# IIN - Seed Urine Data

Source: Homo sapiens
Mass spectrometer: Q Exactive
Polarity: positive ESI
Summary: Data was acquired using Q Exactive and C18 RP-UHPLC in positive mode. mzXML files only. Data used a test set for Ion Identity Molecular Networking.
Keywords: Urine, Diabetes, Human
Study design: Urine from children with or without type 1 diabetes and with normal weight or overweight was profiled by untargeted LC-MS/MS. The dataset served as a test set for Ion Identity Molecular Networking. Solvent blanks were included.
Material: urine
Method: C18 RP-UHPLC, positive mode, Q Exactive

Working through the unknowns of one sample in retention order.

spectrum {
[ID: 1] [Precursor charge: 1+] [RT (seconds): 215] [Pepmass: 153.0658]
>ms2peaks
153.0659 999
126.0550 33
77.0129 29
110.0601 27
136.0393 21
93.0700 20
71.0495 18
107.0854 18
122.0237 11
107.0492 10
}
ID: Likely N1-Methyl-2-pyridone-5-carboxamide, Cn1cc(C(N)=O)ccc1=O (C7H8N2O2, [M+H]+). Estimated probability 0.83.
Assigned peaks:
153.0659 C7H9N2O2+ precursor
136.0393 C7H6NO2+ loss of NH3
126.0550 C6H8NO2+ loss of HCN
122.0237 C6H4NO2+ loss of CH5N
110.0601 C6H8NO+ loss of HNCO
77.0129 C4HN2+ loss of C3H8O2
71.0495 C4H7O+ loss of C3H2N2O
Chance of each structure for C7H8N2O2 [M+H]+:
N1-Methyl-2-pyridone-5-carboxamide, Cn1cc(C(N)=O)ccc1=O, p=83%
something else, p=17%

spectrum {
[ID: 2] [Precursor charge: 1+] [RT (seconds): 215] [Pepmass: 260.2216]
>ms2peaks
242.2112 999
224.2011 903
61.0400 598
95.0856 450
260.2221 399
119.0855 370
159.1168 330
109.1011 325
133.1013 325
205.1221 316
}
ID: Tentative composition C14H30NO3+. Estimated probability 0.84.
Assigned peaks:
260.2221 C14H30NO3+ precursor
242.2112 C14H28NO2+ loss of H2O
224.2011 C14H26NO+ loss of 2 H2O
133.1013 C10H13+
119.0855 C9H11+
109.1011 C8H13+
95.0856 C7H11+

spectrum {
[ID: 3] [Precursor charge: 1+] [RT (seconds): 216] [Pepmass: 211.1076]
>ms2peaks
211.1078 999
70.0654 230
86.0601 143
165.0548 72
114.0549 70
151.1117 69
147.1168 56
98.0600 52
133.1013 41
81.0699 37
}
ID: Ion C10H15N2O3+, likely [M+H]+ of C10H14N2O3; structure open. Estimated probability 0.77.
Assigned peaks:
211.1078 C10H15N2O3+ precursor
165.0548 C9H9O3+ loss of CH6N2
114.0549 C5H8NO2+ loss of C5H7NO
98.0600 C5H8NO+
86.0601 C4H8NO+
81.0699 C6H9+
70.0654 C4H8N+
Chance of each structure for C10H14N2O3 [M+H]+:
Cyclic-Pro-hyp, O=C1C2CC(O)CN2C(=O)C2CCCN12, p=31%
CC1(C)CC2(C)OC2C2(C1)N=NC(=O)O2, p=5%
something else, p=64%
